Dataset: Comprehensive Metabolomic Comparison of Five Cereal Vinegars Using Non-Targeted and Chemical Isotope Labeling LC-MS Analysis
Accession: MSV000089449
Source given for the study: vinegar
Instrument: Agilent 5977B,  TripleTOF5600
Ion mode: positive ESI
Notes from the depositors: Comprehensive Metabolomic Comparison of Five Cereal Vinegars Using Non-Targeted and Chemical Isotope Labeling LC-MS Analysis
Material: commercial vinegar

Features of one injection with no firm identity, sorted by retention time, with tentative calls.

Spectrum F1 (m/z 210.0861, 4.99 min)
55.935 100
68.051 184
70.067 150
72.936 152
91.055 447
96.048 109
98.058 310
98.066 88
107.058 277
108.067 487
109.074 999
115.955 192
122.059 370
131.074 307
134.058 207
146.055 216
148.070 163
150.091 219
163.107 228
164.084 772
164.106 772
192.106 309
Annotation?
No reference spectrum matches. No confident formula. Small ions: 108.067 C3H10NO3+.

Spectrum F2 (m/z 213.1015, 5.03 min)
53.041 142
70.068 42
77.039 49 C6H5+
81.034 999 C5H5O+
86.095 41
110.036 59
138.027 52
153.049 290
153.071 41
154.060 69
167.073 108 C12H9N+•
169.076 320 C11H9N2+ loss of C2H4O
172.082 44
195.087 101
Best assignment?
Ion formula probably C13H13N2O+. This spectrum alone may not be enough to confirm it. (p = 0.70).
Possible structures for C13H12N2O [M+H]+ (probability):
  Cordysinin C, CC(O)c1nccc2c1[nH]c1ccccc12: 0.09
  2-(1H-perimidin-2-yl)ethanol, OCCC1=Nc2cccc3cccc(c23)N1: 0.03
  2-(9H-beta-Carbolin-1-yl)ethanol, OCCc1nccc2c1[nH]c1ccccc12: 0.03
  none of these: 0.85

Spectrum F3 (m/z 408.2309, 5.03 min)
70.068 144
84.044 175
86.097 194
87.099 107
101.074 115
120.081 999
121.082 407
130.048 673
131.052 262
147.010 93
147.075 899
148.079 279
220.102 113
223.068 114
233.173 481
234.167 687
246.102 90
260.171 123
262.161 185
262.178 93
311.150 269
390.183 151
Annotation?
The ion is C20H31N4O5+. What was isolated is the M+1 isotope of that ion.

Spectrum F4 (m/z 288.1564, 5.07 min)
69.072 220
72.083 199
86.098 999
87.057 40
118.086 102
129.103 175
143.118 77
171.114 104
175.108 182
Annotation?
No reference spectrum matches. No confident formula. Small ions: 129.103 C6H13N2O+, 118.086 C5H12NO2+.

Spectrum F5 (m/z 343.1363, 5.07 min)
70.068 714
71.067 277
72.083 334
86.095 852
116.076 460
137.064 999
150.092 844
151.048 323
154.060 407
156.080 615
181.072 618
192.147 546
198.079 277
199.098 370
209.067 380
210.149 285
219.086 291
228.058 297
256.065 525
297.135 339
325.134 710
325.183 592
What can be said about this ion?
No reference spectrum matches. No confident formula.

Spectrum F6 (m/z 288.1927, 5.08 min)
69.071 181 C5H9+
72.082 195
86.098 999 C5H12N+
87.057 67
118.086 105 C5H12NO2+
129.101 205 C6H13N2O+
143.117 73 C7H15N2O+
171.115 100
175.111 167 C10H13N3+•
What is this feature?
Tentatively Ile-Gly-Val, CCC(C)C(N)C(=O)NCC(=O)NC(C(=O)O)C(C)C or a related isomer (C13H25N3O4, [M+H]+). Likely class: Polypeptides. (p = 0.52).
Possible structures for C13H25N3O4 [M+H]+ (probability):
  Ile-Gly-Val, CCC(C)C(N)C(=O)NCC(=O)NC(C(=O)O)C(C)C: 0.34
  Leu-Gly-Val, CC(C)CC(N)C(=O)NCC(=O)NC(C(=O)O)C(C)C: 0.06
  none of these: 0.60

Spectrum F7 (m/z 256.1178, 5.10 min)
55.054 56 C4H7+
77.043 53
78.035 113 C5H4N+
91.058 43
98.062 45
124.041 84
138.054 792 C7H8NO2+
146.059 55 C9H8NO+
166.093 78
170.096 177
180.093 41
182.096 82
184.072 41
184.116 41
200.081 85
210.108 131
220.097 90 C12H14NO3+ loss of 2 H2O
238.107 999 C12H16NO4+ loss of H2O
238.186 47
Best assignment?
Ion C12H18NO5+, likely [M+H]+ of C12H17NO5; structure open. (p = 0.78)

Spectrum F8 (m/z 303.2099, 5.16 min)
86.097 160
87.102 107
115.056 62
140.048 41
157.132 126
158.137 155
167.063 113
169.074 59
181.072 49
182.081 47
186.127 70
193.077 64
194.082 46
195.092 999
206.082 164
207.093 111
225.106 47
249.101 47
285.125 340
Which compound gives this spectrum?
Ion formula probably C14H28N3O4+. What was isolated is the M+1 isotope of that ion.

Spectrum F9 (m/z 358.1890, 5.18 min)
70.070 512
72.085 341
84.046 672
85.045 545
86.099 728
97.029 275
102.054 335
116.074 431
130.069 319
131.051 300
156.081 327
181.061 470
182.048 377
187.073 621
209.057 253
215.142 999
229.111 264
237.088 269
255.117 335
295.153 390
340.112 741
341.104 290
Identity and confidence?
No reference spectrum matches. No confident formula. Small ions: 156.081 C11H10N+, 102.054 C4H8NO2+, 97.029 C5H5O2+.

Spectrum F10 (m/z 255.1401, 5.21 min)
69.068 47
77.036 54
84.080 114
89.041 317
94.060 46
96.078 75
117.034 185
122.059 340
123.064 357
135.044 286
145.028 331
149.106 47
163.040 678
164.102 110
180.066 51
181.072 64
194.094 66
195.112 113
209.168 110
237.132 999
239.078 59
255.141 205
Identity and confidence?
Ion formula probably C13H20NO4+. What was isolated is the M+1 isotope of that ion.

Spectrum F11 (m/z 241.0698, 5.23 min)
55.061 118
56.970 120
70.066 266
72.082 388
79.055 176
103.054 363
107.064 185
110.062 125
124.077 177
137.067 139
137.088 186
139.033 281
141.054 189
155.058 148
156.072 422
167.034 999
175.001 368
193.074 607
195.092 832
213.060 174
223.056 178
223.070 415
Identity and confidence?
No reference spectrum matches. No confident formula. Small ions: 103.054 C8H7+, 79.055 C6H7+, 70.066 C4H8N+. Commonly read as 70.066 (proline immonium), though other structures fit.

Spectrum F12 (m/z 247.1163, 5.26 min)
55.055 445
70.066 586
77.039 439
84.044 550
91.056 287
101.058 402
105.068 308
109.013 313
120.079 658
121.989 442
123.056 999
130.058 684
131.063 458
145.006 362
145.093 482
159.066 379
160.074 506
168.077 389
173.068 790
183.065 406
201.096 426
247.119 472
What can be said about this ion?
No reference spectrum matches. No confident formula. Losses from the precursor: C6H10O4 to 101.058. Small ions: 84.044 C4H6NO+, 77.039 C6H5+, 55.055 C4H7+. Commonly read as 84.044 (glutamate or glutamine fragment), though other structures fit.

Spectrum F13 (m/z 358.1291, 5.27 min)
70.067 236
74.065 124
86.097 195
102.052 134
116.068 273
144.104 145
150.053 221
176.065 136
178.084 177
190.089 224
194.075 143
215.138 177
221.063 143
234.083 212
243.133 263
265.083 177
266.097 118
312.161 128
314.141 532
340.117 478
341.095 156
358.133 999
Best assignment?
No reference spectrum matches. No confident formula. Losses from the precursor: CO2 to 314.141. Small ions: 86.097 C5H12N+. Commonly read as 86.097 (leucine or isoleucine immonium), though other structures fit.

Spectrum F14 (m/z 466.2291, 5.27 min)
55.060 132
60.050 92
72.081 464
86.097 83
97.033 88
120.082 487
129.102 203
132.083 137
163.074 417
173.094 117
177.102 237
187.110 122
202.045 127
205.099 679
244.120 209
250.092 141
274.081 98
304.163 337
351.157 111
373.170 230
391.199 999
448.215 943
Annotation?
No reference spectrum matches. No confident formula. Losses from the precursor: C2H5NO2 to 391.199. Small ions: 120.082 C8H10N+, 86.097 C5H12N+, 72.081 C4H10N+. Commonly read as 120.082 (phenylalanine immonium), though other structures fit.

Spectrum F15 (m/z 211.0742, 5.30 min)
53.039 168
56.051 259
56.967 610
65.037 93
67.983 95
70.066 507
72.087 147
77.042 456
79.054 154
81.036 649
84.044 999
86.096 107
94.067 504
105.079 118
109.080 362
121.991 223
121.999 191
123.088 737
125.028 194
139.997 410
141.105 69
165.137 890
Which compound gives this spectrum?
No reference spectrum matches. No confident formula. Small ions: 86.096 C5H12N+, 79.054 C6H7+, 70.066 C4H8N+, 53.039 C4H5+. Commonly read as 70.066 (proline immonium), though other structures fit.
